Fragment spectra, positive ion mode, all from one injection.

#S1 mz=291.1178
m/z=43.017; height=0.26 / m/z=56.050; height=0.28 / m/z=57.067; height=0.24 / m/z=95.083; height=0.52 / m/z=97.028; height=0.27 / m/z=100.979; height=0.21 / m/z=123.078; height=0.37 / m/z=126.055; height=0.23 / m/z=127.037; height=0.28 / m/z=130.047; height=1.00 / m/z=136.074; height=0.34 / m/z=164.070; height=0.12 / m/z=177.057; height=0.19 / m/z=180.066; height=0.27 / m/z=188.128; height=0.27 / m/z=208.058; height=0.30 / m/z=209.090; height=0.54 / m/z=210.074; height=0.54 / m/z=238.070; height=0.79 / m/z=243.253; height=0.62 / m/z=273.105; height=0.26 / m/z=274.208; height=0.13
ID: Tentative composition C11H19N2O7+. Observed at 40.5 min.

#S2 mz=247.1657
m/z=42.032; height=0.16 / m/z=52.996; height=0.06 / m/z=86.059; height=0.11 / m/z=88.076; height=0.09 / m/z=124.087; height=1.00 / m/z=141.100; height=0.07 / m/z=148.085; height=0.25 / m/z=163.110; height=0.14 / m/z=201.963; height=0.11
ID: Tentative composition C12H19N6+. This ion alone may not settle the call. Estimated probability 0.77. Observed at 40.6 min.

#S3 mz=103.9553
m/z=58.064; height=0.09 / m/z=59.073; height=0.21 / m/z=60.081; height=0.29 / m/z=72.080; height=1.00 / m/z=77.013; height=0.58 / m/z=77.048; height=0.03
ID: Not annotated. Observed at 40.7 min.

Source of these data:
Source: Homo sapiens
Instrument: 6545 Q-TOF LC/MS
Dose: 2 uL injection
Study: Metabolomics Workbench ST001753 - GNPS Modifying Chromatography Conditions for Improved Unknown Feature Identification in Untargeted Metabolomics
